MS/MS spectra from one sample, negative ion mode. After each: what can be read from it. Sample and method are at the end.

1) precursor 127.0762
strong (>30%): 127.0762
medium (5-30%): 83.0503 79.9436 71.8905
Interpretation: C7H11O2-; most likely C7H12O2 as [M-H]-. No structure assigned. The spectrum may be mixed. Retention time: 24.6 min. Energy setting: 40.

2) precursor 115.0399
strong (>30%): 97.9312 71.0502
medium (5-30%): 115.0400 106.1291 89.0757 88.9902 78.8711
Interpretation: C5H7O3-; most likely C5H8O3 as [M-H]-. No structure assigned. The spectrum may be mixed. Retention time: 24.6 min. Energy setting: 40.

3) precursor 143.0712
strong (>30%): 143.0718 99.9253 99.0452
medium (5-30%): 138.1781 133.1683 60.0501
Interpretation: The ion is C7H11O3-. The spectrum may be mixed. Retention time: 24.6 min. Energy setting: 40.

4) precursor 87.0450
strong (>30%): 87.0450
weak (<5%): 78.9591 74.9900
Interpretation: The ion is C4H7O2-. Another ion of the same compound would help confirm this. Retention time: 24.6 min. Energy setting: 40.

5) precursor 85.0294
strong (>30%): 85.0294 [precursor]
weak (<5%): 68.2913 57.0341 [C3H5O-]
Interpretation: The ion is C4H5O2-. A better scan would help confirm this. Retention time: 24.6 min. Energy setting: 40.
Ranked candidates for C4H6O2 [M-H]-: Methacrylic acid, C=C(C)C(=O)O: 28% | 2-hydroxy-2-methylcyclopropan-1-one, CC1(O)CC1=O: 4% | bicyclo[1.1.0]butane-1,2-diol, OC1C2CC12O: 3% | other: 65%

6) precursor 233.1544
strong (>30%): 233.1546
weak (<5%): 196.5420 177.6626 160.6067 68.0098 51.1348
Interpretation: The ion is C15H21O2-. A better scan would help confirm this. Retention time: 24.7 min. Energy setting: 40.

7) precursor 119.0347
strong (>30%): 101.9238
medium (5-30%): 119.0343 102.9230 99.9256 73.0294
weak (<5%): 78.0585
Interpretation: Likely inorganic or metal-containing ion. The spectrum may be mixed. Retention time: 24.7 min. Energy setting: 40.

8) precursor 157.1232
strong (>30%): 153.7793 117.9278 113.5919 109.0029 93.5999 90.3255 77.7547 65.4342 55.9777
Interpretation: The ion is C9H17O2-. Some main peaks are unassigned, so the spectrum may be mixed. Retention time: 24.7 min. Energy setting: 40.

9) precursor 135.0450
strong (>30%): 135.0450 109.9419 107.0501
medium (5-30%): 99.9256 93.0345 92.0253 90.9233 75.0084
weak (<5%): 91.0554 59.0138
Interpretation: C8H7O2-; most likely C8H8O2 as [M-H]-. No structure assigned. The spectrum may be mixed. Retention time: 24.7 min. Energy setting: 40.

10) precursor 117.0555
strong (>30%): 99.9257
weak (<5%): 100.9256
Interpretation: Tentative composition C5H9O3-. Another ion of the same compound would help confirm this. The spectrum may be mixed. Retention time: 24.7 min. Energy setting: 40.

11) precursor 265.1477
strong (>30%): 265.1471 [precursor] 96.9600 [HO4S-]
Interpretation: Tentatively Dodecyl sulfate, CCCCCCCCCCCCOS(=O)(=O)O or a related isomer (C12H26O4S, [M-H]-). Retention time: 24.7 min. Energy setting: 40.
Ranked candidates for C12H26O4S [M-H]-: Dodecyl sulfate, CCCCCCCCCCCCOS(=O)(=O)O: 52% | dodecan-5-yl hydrogen sulfate, CCCCCCCC(CCCC)OS(=O)(=O)O: 3% | other: 45%

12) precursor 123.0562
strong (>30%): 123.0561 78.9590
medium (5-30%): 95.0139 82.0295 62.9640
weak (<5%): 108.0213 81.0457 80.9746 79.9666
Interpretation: C6H7N2O-; most likely C6H8N2O as [M-H]-. No structure assigned. The spectrum may be mixed. Retention time: 24.7 min. Energy setting: 40.

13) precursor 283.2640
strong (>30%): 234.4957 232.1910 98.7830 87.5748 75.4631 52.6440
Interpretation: The ion is C18H35O2-. A better scan would help confirm this. Some main peaks are unassigned, so the spectrum may be mixed. Retention time: 24.7 min. Energy setting: 40.

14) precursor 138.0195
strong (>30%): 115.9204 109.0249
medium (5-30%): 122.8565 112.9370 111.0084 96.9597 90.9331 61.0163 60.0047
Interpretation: C6H4NO3-; most likely C6H5NO3 as [M-H]-. No structure assigned. Some main peaks are unassigned, so the spectrum may be mixed. Retention time: 24.7 min. Energy setting: 40.

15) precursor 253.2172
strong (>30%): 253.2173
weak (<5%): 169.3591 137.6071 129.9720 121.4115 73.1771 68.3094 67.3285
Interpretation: The ion is C16H29O2-. A better scan would help confirm this. Retention time: 24.7 min. Energy setting: 40.

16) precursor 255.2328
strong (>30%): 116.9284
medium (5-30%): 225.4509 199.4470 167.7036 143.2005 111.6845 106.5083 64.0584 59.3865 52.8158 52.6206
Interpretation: Tentative composition C16H31O2-. A better scan would help confirm this. Some main peaks are unassigned, so the spectrum may be mixed. Retention time: 24.7 min. Energy setting: 40.

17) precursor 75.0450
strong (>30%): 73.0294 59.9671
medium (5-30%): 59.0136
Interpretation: C3H7O2-; most likely C3H8O2 as [M-H]-. No structure assigned. The spectrum may be mixed. Retention time: 24.7 min. Energy setting: 40.

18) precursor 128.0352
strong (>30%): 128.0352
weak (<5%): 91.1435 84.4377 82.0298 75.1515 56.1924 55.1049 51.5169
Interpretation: The ion is C5H6NO3-. A better scan would help confirm this. Retention time: 24.7 min. Energy setting: 40.

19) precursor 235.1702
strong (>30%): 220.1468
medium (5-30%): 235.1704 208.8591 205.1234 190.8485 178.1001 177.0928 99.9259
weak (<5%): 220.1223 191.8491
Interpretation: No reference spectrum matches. Formula candidates: C15H23O2- 0.76. The first would be C15H24O2 as [M-H]-. If C15H23O2-: fragments: 205.1234 C13H17O2-, 177.0928 C11H13O2-. Retention time: 24.7 min. Energy setting: 40.

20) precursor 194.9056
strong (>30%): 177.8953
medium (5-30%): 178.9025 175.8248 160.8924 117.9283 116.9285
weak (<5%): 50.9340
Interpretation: Likely inorganic or metal-containing ion. Retention time: 24.7 min. Energy setting: 40.

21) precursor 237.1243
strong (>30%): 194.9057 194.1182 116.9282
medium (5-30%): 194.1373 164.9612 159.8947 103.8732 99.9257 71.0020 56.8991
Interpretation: The ion is C12H17N2O3-. A better scan would help confirm this. Some main peaks are unassigned, so the spectrum may be mixed. Retention time: 24.7 min. Energy setting: 40.

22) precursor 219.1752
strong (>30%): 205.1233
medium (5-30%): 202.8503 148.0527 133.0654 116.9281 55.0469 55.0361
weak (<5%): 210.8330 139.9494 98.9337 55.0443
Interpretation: Tentative composition C15H23O-. Some main peaks are unassigned, so the spectrum may be mixed. Retention time: 24.7 min. Energy setting: 40.

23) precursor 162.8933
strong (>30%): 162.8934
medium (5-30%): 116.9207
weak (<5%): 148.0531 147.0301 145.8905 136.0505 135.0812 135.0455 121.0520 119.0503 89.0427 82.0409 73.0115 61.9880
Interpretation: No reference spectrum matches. No formula scored well. The spectrum may be mixed. Retention time: 24.7 min. Energy setting: 40.

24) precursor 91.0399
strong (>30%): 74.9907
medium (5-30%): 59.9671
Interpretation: C3H7O3-; most likely C3H8O3 as [M-H]-. No structure assigned. Some main peaks are unassigned, so the spectrum may be mixed. The spectrum may be mixed. Retention time: 24.8 min. Energy setting: 40.

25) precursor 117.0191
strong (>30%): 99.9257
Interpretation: The ion is C4H5O4-. The spectrum may be mixed. Retention time: 24.8 min. Energy setting: 40.

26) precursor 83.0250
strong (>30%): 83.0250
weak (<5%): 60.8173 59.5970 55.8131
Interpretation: The ion is C3H3N2O-. A better scan would help confirm this. Retention time: 24.8 min. Energy setting: 40.

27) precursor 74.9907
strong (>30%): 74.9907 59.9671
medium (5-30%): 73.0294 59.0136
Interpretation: C2H3OS-; most likely C2H4OS as [M-H]-. No structure assigned. The spectrum may be mixed. Retention time: 24.8 min. Energy setting: 40.
Ranked candidates for C2H4OS [M-H]-: Thioacetic acid, CC(=O)S: 55% | other: 45%

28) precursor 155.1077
strong (>30%): 155.1073 [precursor] 115.9205
medium (5-30%): 137.0970 [C9H13O-] 113.0604 [C6H9O2-] 111.0817 [C7H11O-] 107.9101 96.9922 84.0211 57.0342 [C3H5O-]
Interpretation: C9H15O2-; most likely C9H16O2 as [M-H]-. No structure assigned. The spectrum may be mixed. Retention time: 24.8 min. Energy setting: 40.
Ranked candidates for C9H16O2 [M-H]-: 4-Hydroxynonenal, CCCCCC(O)C=CC=O: 34% | other: 66%

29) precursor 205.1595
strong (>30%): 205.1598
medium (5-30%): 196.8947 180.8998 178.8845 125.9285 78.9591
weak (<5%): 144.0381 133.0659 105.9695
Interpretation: Tentative composition C14H21O-. This spectrum alone may not be enough to confirm it. Retention time: 24.8 min. Energy setting: 40.

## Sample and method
Mass spectrometer: Thermo Q Exactive HF-X Orbitrap
Study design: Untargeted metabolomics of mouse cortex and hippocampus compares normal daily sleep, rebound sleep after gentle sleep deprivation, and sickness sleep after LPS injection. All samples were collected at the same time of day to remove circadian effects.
Run type: pooled QC
Method: data-dependent MS/MS, negative mode
This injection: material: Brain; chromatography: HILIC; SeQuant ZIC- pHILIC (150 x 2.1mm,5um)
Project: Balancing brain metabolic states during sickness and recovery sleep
